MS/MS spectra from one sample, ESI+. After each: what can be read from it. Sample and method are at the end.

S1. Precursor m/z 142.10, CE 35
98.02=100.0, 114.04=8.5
Ion formula probably C6H12N3O+. A better scan would help confirm this. RT = 813 s

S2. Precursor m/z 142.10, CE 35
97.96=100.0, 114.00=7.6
Ion formula probably C6H12N3O+. A better scan would help confirm this. RT = 823 s

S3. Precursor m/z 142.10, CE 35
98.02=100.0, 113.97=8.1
Ion formula probably C6H12N3O+. A better scan would help confirm this. RT = 851 s

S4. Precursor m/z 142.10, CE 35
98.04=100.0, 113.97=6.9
Ion formula probably C6H12N3O+. A better scan would help confirm this. RT = 860 s

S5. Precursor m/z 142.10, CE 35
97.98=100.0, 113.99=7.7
Ion formula probably C6H12N3O+. A better scan would help confirm this. RT = 863 s

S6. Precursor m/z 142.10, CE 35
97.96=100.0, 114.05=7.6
The ion is C6H12N3O+. A better scan would help confirm this. RT = 865 s

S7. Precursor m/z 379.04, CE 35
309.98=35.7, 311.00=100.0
Reads as inorganic or metal-containing ion. A better scan would help confirm this. RT = 867 s

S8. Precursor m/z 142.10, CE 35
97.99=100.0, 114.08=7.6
Ion formula probably C6H12N3O+. A better scan would help confirm this. RT = 875 s

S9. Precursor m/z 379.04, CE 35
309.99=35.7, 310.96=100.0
Reads as inorganic or metal-containing ion. A better scan would help confirm this. RT = 876 s

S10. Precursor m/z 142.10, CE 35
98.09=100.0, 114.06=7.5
Ion formula probably C6H12N3O+. RT = 877 s

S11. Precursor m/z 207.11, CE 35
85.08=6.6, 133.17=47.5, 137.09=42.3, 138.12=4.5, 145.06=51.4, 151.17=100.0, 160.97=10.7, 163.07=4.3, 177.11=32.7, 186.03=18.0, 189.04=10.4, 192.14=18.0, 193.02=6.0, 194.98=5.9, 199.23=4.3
Ion formula probably C11H15N2O2+. Another ion of the same compound would help confirm this. RT = 877 s

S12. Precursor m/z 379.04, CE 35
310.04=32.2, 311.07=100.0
Reads as inorganic or metal-containing ion. A better scan would help confirm this. RT = 878 s

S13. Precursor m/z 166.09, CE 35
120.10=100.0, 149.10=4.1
Ion formula probably C9H12NO2+. RT = 879 s

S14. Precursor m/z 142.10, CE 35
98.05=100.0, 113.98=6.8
Ion formula probably C6H12N3O+. A better scan would help confirm this. RT = 879 s

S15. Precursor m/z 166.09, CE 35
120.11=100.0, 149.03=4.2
Ion formula probably C9H12NO2+. A better scan would help confirm this. RT = 880 s

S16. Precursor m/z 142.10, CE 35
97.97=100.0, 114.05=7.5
Ion formula probably C6H12N3O+. A better scan would help confirm this. RT = 880 s

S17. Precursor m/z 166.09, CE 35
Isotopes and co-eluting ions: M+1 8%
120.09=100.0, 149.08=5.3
Ion formula probably C9H12NO2+. A better scan would help confirm this. RT = 882 s

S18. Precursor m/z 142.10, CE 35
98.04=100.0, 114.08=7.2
Ion formula probably C6H12N3O+. A better scan would help confirm this. RT = 882 s

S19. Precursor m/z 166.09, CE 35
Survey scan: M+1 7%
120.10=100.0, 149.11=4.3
The ion is C9H12NO2+. A better scan would help confirm this. RT = 884 s

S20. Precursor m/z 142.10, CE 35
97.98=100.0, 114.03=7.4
Ion formula probably C6H12N3O+. A better scan would help confirm this. RT = 885 s

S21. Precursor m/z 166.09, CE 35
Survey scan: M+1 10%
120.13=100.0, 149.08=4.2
Ion formula probably C9H12NO2+. A better scan would help confirm this. RT = 886 s

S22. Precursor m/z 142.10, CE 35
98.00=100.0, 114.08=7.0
Ion formula probably C6H12N3O+. A better scan would help confirm this. RT = 886 s

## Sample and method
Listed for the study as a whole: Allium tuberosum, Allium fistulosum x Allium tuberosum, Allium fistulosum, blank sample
MS platform: LTQ-FT (Thermo Fisher Scientific)
Sample: organism: Allium fistulosum; cultivar: Nissatonegi; tissue: leaf
Title: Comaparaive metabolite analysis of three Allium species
